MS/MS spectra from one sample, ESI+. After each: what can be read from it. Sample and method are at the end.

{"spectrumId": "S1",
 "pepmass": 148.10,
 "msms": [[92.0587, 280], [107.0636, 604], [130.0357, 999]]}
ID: Reads as inorganic or metal-containing ion. A better scan would help confirm this. (p = 0.78). RT = 11.9 min

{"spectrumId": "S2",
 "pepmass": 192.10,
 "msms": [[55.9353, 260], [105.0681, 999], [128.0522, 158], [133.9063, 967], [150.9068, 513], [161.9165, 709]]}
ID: Reads as inorganic or metal-containing ion. A better scan would help confirm this. (p = 0.78). RT = 11.9 min

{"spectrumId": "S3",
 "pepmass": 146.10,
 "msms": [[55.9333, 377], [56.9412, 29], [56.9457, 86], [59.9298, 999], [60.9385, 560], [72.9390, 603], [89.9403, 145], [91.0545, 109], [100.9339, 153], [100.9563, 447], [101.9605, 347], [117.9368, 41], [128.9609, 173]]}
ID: Reads as inorganic or metal-containing ion. (p = 0.80). RT = 11.9 min

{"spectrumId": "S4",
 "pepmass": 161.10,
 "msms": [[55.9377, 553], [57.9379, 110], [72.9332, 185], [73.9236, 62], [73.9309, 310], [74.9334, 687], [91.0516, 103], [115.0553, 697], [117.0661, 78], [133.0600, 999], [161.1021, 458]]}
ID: Reads as inorganic or metal-containing ion. A better scan would help confirm this. (p = 0.78). RT = 11.9 min

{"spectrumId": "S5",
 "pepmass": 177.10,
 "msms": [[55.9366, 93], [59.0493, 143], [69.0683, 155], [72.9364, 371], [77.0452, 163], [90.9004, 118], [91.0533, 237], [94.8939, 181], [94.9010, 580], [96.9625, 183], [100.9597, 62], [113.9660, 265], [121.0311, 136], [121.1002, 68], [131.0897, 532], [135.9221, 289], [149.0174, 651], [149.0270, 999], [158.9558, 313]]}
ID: Reads as inorganic or metal-containing ion. A better scan would help confirm this. (p = 0.78). RT = 11.9 min

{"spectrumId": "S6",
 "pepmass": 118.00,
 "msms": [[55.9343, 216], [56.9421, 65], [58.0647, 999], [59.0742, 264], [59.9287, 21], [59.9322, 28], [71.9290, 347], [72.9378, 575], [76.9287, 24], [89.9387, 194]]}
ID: Reads as inorganic or metal-containing ion. (p = 0.80). RT = 11.9 min

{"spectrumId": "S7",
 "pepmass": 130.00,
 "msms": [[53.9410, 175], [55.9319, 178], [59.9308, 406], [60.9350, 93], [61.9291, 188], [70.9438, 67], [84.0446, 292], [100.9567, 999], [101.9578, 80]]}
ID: Reads as inorganic or metal-containing ion. (p = 0.80). RT = 11.9 min

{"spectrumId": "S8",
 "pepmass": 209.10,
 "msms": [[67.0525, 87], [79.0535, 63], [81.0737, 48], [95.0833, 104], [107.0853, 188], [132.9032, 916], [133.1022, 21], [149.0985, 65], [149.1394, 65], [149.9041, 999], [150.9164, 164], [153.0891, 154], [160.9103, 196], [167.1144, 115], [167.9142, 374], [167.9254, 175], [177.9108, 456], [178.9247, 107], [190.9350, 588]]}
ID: Reads as inorganic or metal-containing ion. (p = 0.80). RT = 11.9 min

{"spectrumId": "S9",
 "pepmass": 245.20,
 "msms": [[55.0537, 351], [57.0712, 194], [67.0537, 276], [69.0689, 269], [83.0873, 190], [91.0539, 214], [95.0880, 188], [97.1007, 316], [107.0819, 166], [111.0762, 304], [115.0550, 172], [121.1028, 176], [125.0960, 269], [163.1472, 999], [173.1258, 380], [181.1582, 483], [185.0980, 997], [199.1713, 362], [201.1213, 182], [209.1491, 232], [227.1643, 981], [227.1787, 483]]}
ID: Reads as inorganic or metal-containing ion. A better scan would help confirm this. (p = 0.78). RT = 12.0 min

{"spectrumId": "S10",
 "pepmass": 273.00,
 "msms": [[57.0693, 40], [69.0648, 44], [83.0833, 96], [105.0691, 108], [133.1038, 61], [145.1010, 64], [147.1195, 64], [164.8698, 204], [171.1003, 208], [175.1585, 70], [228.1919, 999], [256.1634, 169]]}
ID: Reads as inorganic or metal-containing ion. A better scan would help confirm this. (p = 0.78). RT = 12.0 min

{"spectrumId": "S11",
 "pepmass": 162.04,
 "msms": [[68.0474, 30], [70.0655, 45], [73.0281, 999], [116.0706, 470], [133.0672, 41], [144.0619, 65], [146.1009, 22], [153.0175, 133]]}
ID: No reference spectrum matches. No confident formula. Fragments with one fitting formula: 73.0281 C3H5O2+. RT = 12.0 min

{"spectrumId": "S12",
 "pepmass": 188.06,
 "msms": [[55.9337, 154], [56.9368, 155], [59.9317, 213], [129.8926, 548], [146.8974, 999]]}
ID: Reads as inorganic or metal-containing ion. A better scan would help confirm this. (p = 0.78). RT = 12.0 min

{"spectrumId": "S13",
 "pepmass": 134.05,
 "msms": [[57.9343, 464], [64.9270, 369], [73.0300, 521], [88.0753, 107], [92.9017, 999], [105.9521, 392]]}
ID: Reads as inorganic or metal-containing ion. (p = 0.80). RT = 12.0 min

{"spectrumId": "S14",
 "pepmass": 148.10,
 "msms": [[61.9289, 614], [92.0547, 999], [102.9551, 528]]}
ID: Reads as inorganic or metal-containing ion. A better scan would help confirm this. (p = 0.78). RT = 12.0 min

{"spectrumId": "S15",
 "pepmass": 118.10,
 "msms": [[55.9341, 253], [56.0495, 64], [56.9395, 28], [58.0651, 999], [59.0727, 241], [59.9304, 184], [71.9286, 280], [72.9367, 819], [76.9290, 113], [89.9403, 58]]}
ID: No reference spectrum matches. No confident formula. RT = 12.0 min

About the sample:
Sample origin: Mus musculus
Instrument: ABI Sciex 5600 TripleTOF
Treatment: none (chow diet)
Genotype: Ahr heterozygous (Ahr+/-)
Material: serum
Sample: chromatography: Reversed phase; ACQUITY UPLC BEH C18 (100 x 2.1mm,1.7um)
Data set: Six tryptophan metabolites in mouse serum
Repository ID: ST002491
